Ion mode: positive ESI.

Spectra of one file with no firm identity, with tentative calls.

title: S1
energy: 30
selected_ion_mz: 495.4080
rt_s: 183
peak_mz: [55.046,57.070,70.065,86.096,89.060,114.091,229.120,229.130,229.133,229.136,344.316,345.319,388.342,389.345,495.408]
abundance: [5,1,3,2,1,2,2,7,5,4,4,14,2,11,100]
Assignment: Ion formula C26H56NO7+; adduct and structure open. What was isolated is the M+1 isotope of that ion.

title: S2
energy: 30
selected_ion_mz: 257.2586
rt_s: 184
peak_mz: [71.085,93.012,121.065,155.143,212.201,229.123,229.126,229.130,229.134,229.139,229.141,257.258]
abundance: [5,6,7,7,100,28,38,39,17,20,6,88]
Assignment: Tentative composition C15H33N2O+.

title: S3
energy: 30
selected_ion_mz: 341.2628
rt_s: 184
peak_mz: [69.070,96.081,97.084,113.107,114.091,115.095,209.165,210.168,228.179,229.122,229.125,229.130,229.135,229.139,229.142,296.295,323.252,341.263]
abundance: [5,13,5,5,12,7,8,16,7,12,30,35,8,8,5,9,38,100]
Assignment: Tentative composition C18H34N3O3+. What was isolated is the M+1 isotope of that ion.

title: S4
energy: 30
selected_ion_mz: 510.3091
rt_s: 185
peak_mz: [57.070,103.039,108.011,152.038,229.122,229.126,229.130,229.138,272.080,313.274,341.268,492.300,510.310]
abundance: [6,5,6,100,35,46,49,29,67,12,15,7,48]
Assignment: By mass alone: 103.039 C4H7O3+, 57.070 C4H9+.

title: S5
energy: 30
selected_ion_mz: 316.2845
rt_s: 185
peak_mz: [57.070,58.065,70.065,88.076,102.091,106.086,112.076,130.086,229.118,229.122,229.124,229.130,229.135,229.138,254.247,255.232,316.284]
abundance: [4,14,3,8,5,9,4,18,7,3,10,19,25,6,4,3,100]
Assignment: Tentative composition C18H38NO3+. (p = 0.89).
Peak assignments: 316.284 C18H38NO3+ precursor | 255.232 C16H31O2+ (C2H7NO lost) | 254.247 C16H32NO+ (C2H6O2 lost) | 130.086 C6H12NO2+ | 112.076 C6H10NO+ | 106.086 C4H12NO2+ | 102.091 C5H12NO+ | 88.076 C4H10NO+ | 70.065 C4H8N+ | 58.065 C3H8N+ | 57.070 C4H9+

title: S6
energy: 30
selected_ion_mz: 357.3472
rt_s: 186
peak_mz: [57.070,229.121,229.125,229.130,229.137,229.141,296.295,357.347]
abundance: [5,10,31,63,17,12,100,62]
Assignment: Tentative composition C21H45N2O2+.

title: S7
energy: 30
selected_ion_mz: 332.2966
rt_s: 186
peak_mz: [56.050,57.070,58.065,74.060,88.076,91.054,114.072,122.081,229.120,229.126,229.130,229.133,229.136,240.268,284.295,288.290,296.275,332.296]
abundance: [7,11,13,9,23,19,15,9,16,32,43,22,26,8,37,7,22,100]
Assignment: Neutral losses: 2 H2O to 296.275. By mass alone: 122.081 C4H12NO3+, 91.054 C7H7+, 88.076 C4H10NO+, 74.060 C3H8NO+, 58.065 C3H8N+, 57.070 C4H9+, 56.050 C3H6N+. Possible markers: 91.054 (benzyl or tropylium).

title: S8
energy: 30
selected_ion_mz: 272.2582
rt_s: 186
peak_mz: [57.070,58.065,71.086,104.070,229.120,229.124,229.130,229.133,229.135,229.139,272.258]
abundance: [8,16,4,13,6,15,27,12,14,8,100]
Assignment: Ion formula C16H34NO2+; adduct and structure open.

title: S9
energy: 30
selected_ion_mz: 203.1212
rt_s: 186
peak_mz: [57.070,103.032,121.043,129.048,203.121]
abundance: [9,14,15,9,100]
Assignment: Likely formula C9H18N2OS ([M+H]+, ion C9H19N2OS+). (p = 0.89).
Peak assignments: 203.121 C9H19N2OS+ precursor | 129.048 C5H9N2S+ (C4H10O lost) | 121.043 C3H9N2OS+ (C6H10 lost) | 103.032 C3H7N2S+ | 57.070 C4H9+

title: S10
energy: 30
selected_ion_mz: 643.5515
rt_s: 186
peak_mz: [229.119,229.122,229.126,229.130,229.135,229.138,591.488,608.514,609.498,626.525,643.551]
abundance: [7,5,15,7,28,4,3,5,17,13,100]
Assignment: Neutral losses: NH3 to 626.525, H2O + NH3 to 608.514.

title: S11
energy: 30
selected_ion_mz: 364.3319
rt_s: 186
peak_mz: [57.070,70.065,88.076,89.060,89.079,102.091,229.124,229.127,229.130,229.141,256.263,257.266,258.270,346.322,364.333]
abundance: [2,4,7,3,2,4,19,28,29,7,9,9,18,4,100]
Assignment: Neutral losses: H2O to 346.322. By mass alone: 102.091 C5H12NO+, 89.060 C4H9O2+, 88.076 C4H10NO+, 70.065 C4H8N+, 57.070 C4H9+.

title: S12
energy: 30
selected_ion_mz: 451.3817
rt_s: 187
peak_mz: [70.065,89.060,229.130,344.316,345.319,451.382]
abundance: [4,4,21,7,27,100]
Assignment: Ion formula C24H52NO6+; adduct and structure open. What was isolated is the M+1 isotope of that ion.

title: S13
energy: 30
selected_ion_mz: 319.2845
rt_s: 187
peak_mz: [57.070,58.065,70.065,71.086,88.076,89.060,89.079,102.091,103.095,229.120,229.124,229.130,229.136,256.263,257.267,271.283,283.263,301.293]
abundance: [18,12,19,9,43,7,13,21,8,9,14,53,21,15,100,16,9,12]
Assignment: By mass alone: 102.091 C5H12NO+, 89.060 C4H9O2+, 88.076 C4H10NO+, 71.086 C5H11+, 70.065 C4H8N+, 58.065 C3H8N+, 57.070 C4H9+. Possible markers: 70.065 (proline immonium).

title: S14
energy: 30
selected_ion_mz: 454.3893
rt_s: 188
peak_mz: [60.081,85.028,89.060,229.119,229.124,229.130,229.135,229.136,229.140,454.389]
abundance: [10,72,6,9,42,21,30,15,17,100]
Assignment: By mass alone: 89.060 C4H9O2+, 85.028 C4H5O2+, 60.081 C3H10N+. Possible markers: 85.028 (the acylcarnitine marker).

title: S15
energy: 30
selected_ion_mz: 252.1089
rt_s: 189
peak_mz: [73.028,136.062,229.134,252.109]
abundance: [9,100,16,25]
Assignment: Tentatively 5'-deoxyadenosine, CC1OC(n2cnc3c(N)ncnc32)C(O)C1O (C10H13N5O3, [M+H]+). (p = 0.67).
Peak assignments: 252.109 C10H14N5O3+ precursor | 136.062 C5H6N5+ | 73.028 C3H5O2+
Ranked candidates for C10H13N5O3 [M+H]+: 5'-deoxyadenosine, CC1OC(n2cnc3c(N)ncnc32)C(O)C1O 0.67 | something else 0.33

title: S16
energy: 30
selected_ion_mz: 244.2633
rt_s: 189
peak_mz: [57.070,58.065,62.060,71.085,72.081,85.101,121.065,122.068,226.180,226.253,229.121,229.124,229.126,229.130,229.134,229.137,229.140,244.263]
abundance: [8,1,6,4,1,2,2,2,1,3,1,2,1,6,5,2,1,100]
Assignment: Likely formula C15H33NO ([M+H]+, ion C15H34NO+). Likely class: Organonitrogen compounds. (p = 0.89).
Peak assignments: 244.263 C15H34NO+ precursor | 226.253 C15H32N+ (H2O lost) | 85.101 C6H13+ | 72.081 C4H10N+ | 71.085 C5H11+ | 62.060 C2H8NO+ | 58.065 C3H8N+ | 57.070 C4H9+

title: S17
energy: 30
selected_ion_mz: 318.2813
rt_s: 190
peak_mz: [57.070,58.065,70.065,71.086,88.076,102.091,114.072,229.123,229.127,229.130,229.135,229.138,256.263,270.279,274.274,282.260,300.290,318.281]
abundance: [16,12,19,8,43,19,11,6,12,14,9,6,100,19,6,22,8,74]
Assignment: Tentatively N,N-bis(2-hydroxyethyl)tetradecanamide, CCCCCCCCCCCCCC(=O)N(CCO)CCO or a related isomer (C18H37NO3, [M+H]+). Likely class: Fatty Acyls. What was isolated is the M+2 isotope of that ion. (p = 0.57)

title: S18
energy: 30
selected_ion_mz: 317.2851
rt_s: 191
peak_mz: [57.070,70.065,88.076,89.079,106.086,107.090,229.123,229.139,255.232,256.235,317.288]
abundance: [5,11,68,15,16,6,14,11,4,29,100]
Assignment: By mass alone: 106.086 C4H12NO2+, 88.076 C4H10NO+, 70.065 C4H8N+, 57.070 C4H9+. Possible markers: 70.065 (proline immonium).

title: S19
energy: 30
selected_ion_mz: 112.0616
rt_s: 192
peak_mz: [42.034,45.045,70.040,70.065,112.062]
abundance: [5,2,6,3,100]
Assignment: Tentatively 1,3,5-Triazine-2,4-diamine, Nc1ncnc(N)n1 (C3H5N5, [M+H]+). (p = 0.60).
Ranked candidates for C3H5N5 [M+H]+: 1,3,5-Triazine-2,4-diamine, Nc1ncnc(N)n1 0.60 | 1H-1,2,4-Triazole-1-carboximidamide, N=C(N)n1cncn1 0.05 | something else 0.35

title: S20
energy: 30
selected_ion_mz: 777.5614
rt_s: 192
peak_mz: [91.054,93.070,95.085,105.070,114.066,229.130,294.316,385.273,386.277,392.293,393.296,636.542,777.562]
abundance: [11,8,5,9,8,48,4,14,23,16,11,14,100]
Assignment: Probably PE O-40:7, C45H78NO7P, as [M+H]+. What was isolated is the M+1 isotope of that ion. (p = 0.81)

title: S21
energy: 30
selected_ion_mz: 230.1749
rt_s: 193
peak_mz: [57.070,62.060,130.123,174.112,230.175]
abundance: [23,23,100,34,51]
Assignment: Tentatively Icaridin, CCC(C)OC(=O)N1CCCCC1CCO or a related isomer (C12H23NO3, [M+H]+). (p = 0.66).
Peak assignments: 230.175 C12H24NO3+ precursor | 174.112 C8H16NO3+ (C4H8 lost) | 130.123 C7H16NO+ | 62.060 C2H8NO+ | 57.070 C4H9+
Ranked candidates for C12H23NO3 [M+H]+: Icaridin, CCC(C)OC(=O)N1CCCCC1CCO 0.48 | something else 0.52

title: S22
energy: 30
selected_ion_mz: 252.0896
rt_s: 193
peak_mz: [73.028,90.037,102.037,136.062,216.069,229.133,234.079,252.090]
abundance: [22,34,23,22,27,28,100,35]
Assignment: Candidate ion formulas, none certain: C9H18NO5S+ (75% of fragment height). If right, neutral C9H17NO5S, [M+H]+. Assuming C9H18NO5S+: main product ions: 234.079 C9H16NO4S+, 216.069 C9H14NO3S+, 102.037 C4H8NS+, 90.037 C3H8NS+, 73.028 C3H5O2+. Neutral losses: H2O to 234.079, 2 H2O to 216.069, C6H10O5 to 90.037.

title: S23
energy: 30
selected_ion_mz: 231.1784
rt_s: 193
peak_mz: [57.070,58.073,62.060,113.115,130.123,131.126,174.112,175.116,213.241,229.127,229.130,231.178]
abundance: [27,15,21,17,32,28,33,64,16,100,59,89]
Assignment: Ion formula C12H24NO3+; adduct and structure open. What was isolated is the M+1 isotope of that ion.

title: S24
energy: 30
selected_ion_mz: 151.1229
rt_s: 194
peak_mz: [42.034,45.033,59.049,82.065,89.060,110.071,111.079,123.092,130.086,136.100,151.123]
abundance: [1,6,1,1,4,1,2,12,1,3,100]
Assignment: Tentative composition C9H15N2+. (p = 0.78).
Peak assignments: 151.123 C9H15N2+ precursor | 136.100 C8H12N2+• | 123.092 C7H11N2+ (C2H4 lost) | 82.065 C5H8N+ (C4H7N lost) | 42.034 C2H4N+
Ranked candidates: 1-ethyl-N,N-dimethylpyridin-1-ium-4-amine, CC[n+]1ccc(N(C)C)cc1 as [M]+ 0.14 | Diethylmethyl pyrazine, CCc1ncc(C)nc1CC as [M+H]+ 0.07 | 3,5-diethyl-2-methylpyrazine, CCc1cnc(C)c(CC)n1 as [M+H]+ 0.04 | something else 0.75

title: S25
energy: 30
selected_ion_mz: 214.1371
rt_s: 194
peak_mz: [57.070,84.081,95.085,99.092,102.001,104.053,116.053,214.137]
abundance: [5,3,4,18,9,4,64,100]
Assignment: Likely formula C10H19N3S ([M+H]+, ion C10H20N3S+). (p = 0.86).
Peak assignments: 214.137 C10H20N3S+ precursor | 116.053 C5H10NS+ (C5H10N2 lost) | 104.053 C4H10NS+ | 99.092 C5H11N2+ | 95.085 C7H11+ | 84.081 C5H10N+ | 57.070 C4H9+
